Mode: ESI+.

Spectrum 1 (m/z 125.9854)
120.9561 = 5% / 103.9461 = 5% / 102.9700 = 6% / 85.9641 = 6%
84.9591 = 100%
Probably not a sample metabolite as such: calcium adduct ion, CaC3H4NO2+. This scan alone may not settle the call. RT 0.7 min.

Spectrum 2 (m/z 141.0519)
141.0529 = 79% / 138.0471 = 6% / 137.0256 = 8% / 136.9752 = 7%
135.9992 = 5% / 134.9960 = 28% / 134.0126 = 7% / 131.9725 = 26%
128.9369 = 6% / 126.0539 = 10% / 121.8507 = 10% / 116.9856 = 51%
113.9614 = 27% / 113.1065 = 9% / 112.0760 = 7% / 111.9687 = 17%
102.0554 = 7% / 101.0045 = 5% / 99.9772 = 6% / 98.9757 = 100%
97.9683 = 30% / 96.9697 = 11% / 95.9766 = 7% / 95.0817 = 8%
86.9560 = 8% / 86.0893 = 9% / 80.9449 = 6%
No annotation. RT 1.1 min.

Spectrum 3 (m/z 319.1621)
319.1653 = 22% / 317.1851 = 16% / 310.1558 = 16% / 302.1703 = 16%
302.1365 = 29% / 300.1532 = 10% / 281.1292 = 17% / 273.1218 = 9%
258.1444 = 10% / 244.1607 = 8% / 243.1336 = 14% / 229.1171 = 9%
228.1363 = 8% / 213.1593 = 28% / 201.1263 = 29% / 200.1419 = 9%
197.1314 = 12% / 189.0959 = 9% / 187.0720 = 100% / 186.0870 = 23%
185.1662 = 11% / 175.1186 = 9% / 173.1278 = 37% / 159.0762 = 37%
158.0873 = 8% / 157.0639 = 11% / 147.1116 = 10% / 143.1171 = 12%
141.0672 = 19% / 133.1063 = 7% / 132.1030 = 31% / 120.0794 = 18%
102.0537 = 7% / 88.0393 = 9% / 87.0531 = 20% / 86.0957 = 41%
Mass differences fit NH3 to 302.1365. Fragments with one fitting formula: 159.0762 C6H11N2O3+, 88.0393 C3H6NO2+, 86.0957 C5H12N+. Often a marker: 86.0957 (leucine or isoleucine immonium); isomers are possible. RT 1.6 min.

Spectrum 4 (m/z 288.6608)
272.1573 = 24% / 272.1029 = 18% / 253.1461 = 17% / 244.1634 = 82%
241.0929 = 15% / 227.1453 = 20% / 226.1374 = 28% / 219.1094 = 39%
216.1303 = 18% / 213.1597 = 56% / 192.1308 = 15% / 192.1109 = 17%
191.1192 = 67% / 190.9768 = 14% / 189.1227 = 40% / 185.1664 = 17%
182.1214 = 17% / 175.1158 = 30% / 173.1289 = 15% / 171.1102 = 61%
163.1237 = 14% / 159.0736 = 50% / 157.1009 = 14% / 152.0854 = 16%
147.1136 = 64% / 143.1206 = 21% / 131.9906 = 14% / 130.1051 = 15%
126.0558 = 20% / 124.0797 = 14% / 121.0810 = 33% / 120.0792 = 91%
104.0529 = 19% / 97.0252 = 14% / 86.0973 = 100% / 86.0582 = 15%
Fragments with one fitting formula: 86.0973 C5H12N+. Often a marker: 86.0973 (leucine or isoleucine immonium); isomers are possible. RT 1.7 min.

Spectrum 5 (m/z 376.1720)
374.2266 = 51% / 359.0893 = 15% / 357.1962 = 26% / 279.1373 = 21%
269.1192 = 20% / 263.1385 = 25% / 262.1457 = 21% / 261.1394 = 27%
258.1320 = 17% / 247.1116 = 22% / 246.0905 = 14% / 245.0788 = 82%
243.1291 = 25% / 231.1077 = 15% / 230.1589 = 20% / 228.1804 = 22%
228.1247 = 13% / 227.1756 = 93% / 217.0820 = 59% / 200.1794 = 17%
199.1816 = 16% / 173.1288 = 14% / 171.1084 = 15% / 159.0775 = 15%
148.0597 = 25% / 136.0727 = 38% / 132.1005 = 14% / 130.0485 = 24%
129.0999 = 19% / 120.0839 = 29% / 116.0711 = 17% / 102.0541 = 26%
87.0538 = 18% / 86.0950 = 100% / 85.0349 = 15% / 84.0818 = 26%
Fragments with one fitting formula: 116.0711 C5H10NO2+, 102.0541 C4H8NO2+. RT 1.9 min.

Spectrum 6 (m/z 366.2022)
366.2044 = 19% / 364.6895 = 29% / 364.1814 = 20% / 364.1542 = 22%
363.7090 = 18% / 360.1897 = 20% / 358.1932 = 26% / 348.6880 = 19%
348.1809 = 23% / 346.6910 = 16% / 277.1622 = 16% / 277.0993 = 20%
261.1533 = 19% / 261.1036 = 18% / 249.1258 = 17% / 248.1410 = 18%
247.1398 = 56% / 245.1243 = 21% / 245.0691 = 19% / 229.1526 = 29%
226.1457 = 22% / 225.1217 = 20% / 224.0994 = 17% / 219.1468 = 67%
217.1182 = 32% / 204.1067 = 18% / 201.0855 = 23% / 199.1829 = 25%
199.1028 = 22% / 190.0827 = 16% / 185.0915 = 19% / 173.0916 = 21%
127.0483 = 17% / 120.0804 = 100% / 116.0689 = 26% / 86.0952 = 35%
Best ion formula, uncertain: C18H28N3O5+. RT 2.0 min.

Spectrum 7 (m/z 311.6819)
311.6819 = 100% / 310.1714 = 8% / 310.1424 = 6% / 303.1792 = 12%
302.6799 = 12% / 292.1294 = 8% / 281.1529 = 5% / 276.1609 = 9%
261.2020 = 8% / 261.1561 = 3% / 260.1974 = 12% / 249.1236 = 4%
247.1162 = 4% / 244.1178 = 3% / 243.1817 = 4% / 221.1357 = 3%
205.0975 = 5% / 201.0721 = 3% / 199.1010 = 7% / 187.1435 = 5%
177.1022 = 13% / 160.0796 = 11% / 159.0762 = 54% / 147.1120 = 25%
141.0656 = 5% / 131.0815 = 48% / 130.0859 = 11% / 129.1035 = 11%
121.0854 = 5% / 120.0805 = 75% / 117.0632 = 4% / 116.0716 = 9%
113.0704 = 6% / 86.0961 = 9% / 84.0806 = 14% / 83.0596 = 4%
Fragments with one fitting formula: 86.0961 C5H12N+, 84.0806 C5H10N+, 83.0596 C4H7N2+. Often a marker: 84.0806 (lysine or pipecolate immonium); isomers are possible. RT 2.2 min.

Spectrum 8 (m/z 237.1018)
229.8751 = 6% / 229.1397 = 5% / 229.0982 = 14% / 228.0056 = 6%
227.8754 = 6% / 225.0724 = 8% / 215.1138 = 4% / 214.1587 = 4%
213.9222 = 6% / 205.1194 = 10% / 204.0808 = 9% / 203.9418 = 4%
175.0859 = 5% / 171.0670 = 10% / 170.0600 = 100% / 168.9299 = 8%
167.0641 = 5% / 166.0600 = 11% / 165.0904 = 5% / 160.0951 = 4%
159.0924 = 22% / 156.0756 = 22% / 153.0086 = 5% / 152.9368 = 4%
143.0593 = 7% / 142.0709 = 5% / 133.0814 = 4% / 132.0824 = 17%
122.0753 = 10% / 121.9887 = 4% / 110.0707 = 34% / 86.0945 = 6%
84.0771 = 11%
Best ion formula, uncertain: C15H13N2O+. RT 2.2 min.

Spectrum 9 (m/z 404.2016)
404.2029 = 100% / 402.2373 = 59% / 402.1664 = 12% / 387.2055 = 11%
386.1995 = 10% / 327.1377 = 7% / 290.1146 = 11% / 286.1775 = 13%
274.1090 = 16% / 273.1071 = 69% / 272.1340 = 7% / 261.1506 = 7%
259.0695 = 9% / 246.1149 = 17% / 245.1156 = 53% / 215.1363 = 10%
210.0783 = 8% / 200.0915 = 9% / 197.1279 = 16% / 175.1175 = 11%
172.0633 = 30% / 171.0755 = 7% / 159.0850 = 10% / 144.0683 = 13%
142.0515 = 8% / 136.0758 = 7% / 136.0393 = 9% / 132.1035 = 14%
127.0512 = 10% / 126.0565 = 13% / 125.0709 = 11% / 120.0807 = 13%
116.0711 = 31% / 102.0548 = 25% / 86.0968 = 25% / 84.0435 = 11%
Fragments with one fitting formula: 171.0755 C7H11N2O3+, 136.0758 C8H10NO+, 120.0807 C8H10N+, 116.0711 C5H10NO2+, 102.0548 C4H8NO2+, 86.0968 C5H12N+, 84.0435 C4H6NO+. Often a marker: 120.0807 (phenylalanine immonium), 86.0968 (leucine or isoleucine immonium), 84.0435 (glutamate or glutamine fragment); isomers are possible. RT 2.2 min.

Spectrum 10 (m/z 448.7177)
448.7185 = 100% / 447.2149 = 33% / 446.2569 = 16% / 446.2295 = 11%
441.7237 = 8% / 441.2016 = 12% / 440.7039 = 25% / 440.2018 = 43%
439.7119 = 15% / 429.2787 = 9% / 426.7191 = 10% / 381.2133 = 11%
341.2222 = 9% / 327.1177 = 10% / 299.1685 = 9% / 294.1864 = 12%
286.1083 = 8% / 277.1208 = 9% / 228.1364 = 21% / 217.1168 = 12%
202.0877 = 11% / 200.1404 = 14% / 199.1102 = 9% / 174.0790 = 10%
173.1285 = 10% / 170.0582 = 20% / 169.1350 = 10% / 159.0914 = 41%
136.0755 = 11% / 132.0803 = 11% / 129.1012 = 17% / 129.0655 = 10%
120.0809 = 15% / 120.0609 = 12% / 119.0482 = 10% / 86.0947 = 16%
Fragments with one fitting formula: 159.0914 C10H11N2+, 132.0803 C9H10N+, 129.0655 C5H9N2O2+, 120.0809 C8H10N+. Often a marker: 159.0914 (tryptophan immonium), 120.0809 (phenylalanine immonium); isomers are possible. RT 2.2 min.

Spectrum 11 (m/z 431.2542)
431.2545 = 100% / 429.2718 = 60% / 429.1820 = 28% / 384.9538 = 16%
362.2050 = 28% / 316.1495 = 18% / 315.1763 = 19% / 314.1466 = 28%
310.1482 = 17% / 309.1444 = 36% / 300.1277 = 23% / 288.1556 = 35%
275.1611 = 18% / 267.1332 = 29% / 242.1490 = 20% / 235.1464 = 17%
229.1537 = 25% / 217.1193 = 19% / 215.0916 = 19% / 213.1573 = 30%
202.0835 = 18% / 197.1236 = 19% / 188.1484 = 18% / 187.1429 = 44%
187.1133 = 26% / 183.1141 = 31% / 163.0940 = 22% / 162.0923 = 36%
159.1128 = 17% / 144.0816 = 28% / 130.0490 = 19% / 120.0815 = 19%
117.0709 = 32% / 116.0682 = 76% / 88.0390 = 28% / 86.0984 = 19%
Fragments with one fitting formula: 130.0490 C5H8NO3+, 120.0815 C8H10N+, 88.0390 C3H6NO2+. Often a marker: 120.0815 (phenylalanine immonium); isomers are possible. RT 2.3 min.

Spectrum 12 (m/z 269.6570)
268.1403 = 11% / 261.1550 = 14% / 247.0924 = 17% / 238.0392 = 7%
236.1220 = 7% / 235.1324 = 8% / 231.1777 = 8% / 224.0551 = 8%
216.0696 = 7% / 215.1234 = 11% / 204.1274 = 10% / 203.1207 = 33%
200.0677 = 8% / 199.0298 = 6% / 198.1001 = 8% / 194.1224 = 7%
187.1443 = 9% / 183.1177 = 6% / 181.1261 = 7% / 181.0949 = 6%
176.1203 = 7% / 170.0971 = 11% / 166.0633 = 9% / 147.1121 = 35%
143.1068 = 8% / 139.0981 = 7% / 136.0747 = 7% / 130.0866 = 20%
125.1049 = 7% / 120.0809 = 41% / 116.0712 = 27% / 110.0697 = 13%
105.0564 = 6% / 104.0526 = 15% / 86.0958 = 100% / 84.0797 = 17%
Unassigned. RT 2.3 min.

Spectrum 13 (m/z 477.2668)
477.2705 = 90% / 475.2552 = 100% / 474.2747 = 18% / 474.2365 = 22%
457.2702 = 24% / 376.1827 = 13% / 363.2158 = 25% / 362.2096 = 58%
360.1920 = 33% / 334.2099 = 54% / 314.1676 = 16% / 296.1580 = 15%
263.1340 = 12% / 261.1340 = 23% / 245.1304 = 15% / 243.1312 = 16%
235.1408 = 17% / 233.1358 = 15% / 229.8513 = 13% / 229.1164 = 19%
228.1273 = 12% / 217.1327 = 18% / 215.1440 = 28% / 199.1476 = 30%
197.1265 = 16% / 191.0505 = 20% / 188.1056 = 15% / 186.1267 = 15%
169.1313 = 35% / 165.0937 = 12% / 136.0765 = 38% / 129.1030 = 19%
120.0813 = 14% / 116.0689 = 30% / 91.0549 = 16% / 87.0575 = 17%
Fragments with one fitting formula: 136.0765 C8H10NO+, 129.1030 C6H13N2O+, 120.0813 C8H10N+, 91.0549 C7H7+. Often a marker: 136.0765 (tyrosine immonium), 91.0549 (benzyl or tropylium); isomers are possible. RT 2.4 min.

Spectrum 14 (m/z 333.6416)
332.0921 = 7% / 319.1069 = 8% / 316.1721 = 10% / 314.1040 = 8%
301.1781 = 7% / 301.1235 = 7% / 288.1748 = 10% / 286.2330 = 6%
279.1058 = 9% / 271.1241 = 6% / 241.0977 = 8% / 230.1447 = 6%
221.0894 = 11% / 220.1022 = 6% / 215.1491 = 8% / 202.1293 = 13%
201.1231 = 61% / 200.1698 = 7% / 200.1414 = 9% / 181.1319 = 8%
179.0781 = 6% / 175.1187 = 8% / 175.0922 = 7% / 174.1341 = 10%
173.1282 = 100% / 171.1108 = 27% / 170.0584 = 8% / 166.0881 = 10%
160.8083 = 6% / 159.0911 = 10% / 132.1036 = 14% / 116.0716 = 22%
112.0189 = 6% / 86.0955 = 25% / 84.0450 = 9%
Fragments with one fitting formula: 86.0955 C5H12N+, 84.0450 C4H6NO+. Often a marker: 86.0955 (leucine or isoleucine immonium); isomers are possible. RT 2.4 min.

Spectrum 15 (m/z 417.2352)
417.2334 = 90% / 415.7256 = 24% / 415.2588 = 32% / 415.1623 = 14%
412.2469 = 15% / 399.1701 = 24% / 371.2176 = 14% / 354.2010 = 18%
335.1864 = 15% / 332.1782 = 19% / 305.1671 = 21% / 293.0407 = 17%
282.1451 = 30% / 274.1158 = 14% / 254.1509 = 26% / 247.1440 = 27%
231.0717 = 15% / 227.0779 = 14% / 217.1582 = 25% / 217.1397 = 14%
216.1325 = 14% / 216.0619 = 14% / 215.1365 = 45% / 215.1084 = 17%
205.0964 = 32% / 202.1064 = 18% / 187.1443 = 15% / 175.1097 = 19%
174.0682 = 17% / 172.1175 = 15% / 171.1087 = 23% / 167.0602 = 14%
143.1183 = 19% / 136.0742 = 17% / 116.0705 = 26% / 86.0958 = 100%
Ion C18H33N4O7+, likely [M+H]+ of C18H32N4O7; structure open. This scan alone may not settle the call. RT 2.5 min.
Peaks: 417.2334 C18H33N4O7+ precursor; 354.2010 C17H28N3O5+; 282.1451 C13H20N3O4+; 274.1158 C11H18N2O6+•; 231.0717 C7H11N4O5+; 227.0779 C8H11N4O4+; 217.1582 C15H21O+; 216.0619 C7H10N3O5+; 205.0964 C11H13N2O2+; 202.1064 C9H16NO4+; 187.1443 C9H19N2O2+; 175.1097 C10H13N3+•; 174.0682 C11H10O2+•; 167.0602 C11H7N2+; 143.1183 C7H15N2O+; 136.0742 C6H8N4+•; 116.0705 C5H10NO2+; 86.0958 C5H12N+

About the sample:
Source: Mus musculus
Mass spectrometer: maXis
Preparation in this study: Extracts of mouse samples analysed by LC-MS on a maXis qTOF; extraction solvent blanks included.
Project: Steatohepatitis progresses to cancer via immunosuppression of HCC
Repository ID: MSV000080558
